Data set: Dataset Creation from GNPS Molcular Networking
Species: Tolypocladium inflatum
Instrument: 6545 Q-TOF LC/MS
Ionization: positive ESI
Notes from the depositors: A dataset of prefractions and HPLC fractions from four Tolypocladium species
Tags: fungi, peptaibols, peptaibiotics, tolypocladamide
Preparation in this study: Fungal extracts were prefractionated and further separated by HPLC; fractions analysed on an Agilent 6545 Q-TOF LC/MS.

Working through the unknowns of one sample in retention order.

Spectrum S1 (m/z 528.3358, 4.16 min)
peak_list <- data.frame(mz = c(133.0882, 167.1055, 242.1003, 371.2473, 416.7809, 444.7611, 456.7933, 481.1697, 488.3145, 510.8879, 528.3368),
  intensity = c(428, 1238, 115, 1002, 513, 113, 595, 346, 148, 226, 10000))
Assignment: Ion formula probably C37H42N3+. This scan alone may not settle the call.

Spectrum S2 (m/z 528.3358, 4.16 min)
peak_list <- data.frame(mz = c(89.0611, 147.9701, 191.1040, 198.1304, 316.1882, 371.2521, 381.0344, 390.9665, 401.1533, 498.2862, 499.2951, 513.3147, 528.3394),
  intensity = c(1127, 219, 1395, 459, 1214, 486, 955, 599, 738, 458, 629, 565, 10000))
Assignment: Ion formula probably C37H42N3+. This scan alone may not settle the call.

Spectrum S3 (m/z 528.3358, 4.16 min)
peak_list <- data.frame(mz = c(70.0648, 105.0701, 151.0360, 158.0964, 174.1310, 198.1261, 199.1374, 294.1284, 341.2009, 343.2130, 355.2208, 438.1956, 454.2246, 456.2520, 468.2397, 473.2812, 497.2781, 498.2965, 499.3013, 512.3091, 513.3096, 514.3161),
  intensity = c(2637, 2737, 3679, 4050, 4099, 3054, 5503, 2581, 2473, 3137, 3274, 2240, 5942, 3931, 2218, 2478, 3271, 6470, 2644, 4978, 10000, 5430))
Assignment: Ion formula probably C37H42N3+.

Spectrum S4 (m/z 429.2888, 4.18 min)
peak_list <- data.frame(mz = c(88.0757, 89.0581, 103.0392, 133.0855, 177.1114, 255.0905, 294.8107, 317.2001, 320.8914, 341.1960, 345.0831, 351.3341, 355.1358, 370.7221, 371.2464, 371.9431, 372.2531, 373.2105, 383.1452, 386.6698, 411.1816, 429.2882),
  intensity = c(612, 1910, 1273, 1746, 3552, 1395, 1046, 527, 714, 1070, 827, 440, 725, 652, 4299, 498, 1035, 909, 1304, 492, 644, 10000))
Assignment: Low-mass fragments fit 103.0392 C4H7O3+, 88.0757 C4H10NO+. Formula: undetermined. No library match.

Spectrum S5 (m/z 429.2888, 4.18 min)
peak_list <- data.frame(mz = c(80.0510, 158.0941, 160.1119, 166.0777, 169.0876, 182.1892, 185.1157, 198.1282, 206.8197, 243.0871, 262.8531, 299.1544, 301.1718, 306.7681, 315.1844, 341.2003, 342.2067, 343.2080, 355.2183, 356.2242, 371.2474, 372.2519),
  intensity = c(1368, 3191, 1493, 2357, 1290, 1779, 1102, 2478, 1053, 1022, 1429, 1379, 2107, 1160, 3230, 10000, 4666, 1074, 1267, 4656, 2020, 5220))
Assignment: Ion formula probably C29H37N2O+.

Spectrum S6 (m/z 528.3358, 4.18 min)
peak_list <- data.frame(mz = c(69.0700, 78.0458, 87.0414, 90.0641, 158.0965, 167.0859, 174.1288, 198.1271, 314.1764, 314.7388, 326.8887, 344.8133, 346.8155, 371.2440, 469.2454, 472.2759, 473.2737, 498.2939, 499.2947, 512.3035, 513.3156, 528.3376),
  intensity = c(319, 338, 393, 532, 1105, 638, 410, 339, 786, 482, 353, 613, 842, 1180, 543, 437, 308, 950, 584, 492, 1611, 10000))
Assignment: Likely formula C37H41N3 ([M+H]+, ion C37H42N3+).

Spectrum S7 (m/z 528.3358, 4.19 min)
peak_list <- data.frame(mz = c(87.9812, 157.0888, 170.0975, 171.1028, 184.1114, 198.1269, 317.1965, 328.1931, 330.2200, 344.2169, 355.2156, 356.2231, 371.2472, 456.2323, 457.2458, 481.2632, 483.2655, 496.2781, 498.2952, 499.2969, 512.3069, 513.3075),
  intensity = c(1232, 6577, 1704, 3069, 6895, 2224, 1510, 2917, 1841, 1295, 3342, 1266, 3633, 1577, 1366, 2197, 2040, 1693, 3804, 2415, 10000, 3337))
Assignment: Ion formula probably C37H42N3+.

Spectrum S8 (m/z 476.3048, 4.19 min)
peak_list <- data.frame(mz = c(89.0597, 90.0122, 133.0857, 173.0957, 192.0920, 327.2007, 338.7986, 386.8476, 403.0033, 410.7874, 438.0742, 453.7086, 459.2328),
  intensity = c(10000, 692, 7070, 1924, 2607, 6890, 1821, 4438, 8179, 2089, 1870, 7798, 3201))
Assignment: [M+NH4]+ of C20H42O11, probably decaethylene glycol, OCCOCCOCCOCCOCCOCCOCCOCCOCCOCCO.
